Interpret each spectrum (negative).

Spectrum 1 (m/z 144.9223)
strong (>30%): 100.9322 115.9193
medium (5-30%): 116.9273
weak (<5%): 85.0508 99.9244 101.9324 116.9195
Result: Reads as inorganic or metal-containing ion. Confidence 0.80. Observed at 2.4 min. Energy setting: 21.5.

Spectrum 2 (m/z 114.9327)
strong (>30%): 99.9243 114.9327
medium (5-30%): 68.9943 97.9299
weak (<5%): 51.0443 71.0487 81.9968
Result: Reads as inorganic or metal-containing ion. This scan alone may not settle the call. Confidence 0.78. Observed at 2.4 min. Energy setting: 21.5.

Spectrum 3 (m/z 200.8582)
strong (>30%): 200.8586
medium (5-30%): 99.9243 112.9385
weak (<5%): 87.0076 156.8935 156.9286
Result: Reads as inorganic or metal-containing ion. Confidence 0.80. Observed at 2.4 min. Energy setting: 21.5.

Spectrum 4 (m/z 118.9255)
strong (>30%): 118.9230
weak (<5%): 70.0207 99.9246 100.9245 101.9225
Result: Reads as inorganic or metal-containing ion. Confidence 0.80. Observed at 2.4 min. Energy setting: 21.5.

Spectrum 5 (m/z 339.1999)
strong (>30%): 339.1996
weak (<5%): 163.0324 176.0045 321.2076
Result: Tentative composition C19H31O3S-. This scan alone may not settle the call. Observed at 2.5 min. Energy setting: 21.5.

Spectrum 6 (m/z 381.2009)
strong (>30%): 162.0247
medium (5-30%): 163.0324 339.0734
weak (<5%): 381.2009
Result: Tentative composition C23H29N2OS-. Observed at 2.5 min. Energy setting: 21.5.

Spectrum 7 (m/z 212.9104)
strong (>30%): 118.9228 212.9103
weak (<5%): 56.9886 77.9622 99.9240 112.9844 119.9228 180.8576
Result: Reads as inorganic or metal-containing ion. Confidence 0.80. Observed at 2.5 min. Energy setting: 21.5.

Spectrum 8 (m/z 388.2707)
strong (>30%): 342.2649 [C19H36NO4- (CH2O2 lost)]
medium (5-30%): 100.0388 165.9778
weak (<5%): 166.9811 192.0983 239.2944 342.3072
Result: Tentative composition C20H38NO6-. Confidence 0.88. Observed at 2.5 min. Energy setting: 21.5.

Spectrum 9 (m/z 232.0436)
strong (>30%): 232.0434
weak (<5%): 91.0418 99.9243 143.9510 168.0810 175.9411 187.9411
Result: Reads as inorganic or metal-containing ion. Confidence 0.80. Observed at 2.5 min. Energy setting: 21.5.

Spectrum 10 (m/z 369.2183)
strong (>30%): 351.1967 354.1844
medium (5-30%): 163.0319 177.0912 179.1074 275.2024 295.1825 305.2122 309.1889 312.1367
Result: Tentative composition C22H29N2O3-. This scan alone may not settle the call. The spectrum may be mixed. Observed at 2.5 min. Energy setting: 21.5.

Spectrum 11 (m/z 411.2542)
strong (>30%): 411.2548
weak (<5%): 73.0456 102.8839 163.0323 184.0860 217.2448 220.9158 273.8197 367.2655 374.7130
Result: Tentative composition C26H35O4-. This scan alone may not settle the call. Observed at 2.5 min. Energy setting: 21.5.

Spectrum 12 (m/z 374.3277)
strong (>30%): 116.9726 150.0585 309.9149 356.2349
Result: Tentative composition C21H44NO4-. This scan alone may not settle the call. Some main peaks are unassigned, so the spectrum may be mixed. Observed at 2.5 min. Energy setting: 21.5.

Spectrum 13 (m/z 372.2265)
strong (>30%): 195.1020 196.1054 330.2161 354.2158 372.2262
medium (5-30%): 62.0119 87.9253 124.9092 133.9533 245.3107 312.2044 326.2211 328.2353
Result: Precursor loses H2O to 354.2158, C2H2O to 330.2161, CH2O2 to 326.2211, C2H4O2 to 312.2044. Observed at 2.5 min. Energy setting: 21.5.

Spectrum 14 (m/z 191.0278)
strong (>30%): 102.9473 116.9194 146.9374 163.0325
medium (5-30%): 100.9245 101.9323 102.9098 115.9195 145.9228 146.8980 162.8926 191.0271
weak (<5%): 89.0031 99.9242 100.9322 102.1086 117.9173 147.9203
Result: Reads as inorganic or metal-containing ion. Confidence 0.80. The spectrum may be mixed. Observed at 2.6 min. Energy setting: 21.5.

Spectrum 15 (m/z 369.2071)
strong (>30%): 369.2070 [precursor]
medium (5-30%): 354.1833 [C22H26O4-•]
weak (<5%): 163.0326 165.0282 177.0915 [C11H13O2- (C12H16O2 lost)] 179.1070 [C11H15O2- (C12H14O2 lost)] 275.2021 295.1832 305.2114 309.1884 312.1368 [C19H20O4-•] 323.2232 351.1968 [C23H27O3- (H2O lost)]
Result: Tentative composition C23H29O4-. Confidence 0.77. Observed at 2.6 min. Energy setting: 21.5.

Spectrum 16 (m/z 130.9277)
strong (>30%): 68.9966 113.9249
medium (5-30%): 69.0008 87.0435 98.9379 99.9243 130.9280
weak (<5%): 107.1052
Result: Reads as inorganic or metal-containing ion. This scan alone may not settle the call. Confidence 0.78. The spectrum may be mixed. Observed at 2.6 min. Energy setting: 21.5.

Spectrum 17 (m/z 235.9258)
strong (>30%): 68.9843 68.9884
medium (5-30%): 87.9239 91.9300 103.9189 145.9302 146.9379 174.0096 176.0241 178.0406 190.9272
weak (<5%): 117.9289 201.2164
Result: Reads as inorganic or metal-containing ion. Confidence 0.80. Observed at 2.7 min. Energy setting: 21.5.

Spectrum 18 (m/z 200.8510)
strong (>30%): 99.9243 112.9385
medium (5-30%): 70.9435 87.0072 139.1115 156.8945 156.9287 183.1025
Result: Reads as inorganic or metal-containing ion. Confidence 0.80. The spectrum may be mixed. Observed at 2.7 min. Energy setting: 21.5.

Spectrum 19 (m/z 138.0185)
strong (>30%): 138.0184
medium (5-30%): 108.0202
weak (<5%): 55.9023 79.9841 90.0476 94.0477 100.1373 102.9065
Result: Reads as inorganic or metal-containing ion. This scan alone may not settle the call. Confidence 0.78. Observed at 2.7 min. Energy setting: 21.5.

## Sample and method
Organism: Solanum lycopersicum
Acquired on: Thermo Q Exactive Plus Orbitrap
Study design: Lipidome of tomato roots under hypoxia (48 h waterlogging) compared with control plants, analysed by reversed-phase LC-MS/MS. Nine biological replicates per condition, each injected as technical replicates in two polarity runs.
Run details: material: roots; method: C30 reversed phase, negative mode; extract: isopropanol/chloroform/methanol lipid extraction; strain: Moneymaker; treatment: control (no waterlogging)
Study: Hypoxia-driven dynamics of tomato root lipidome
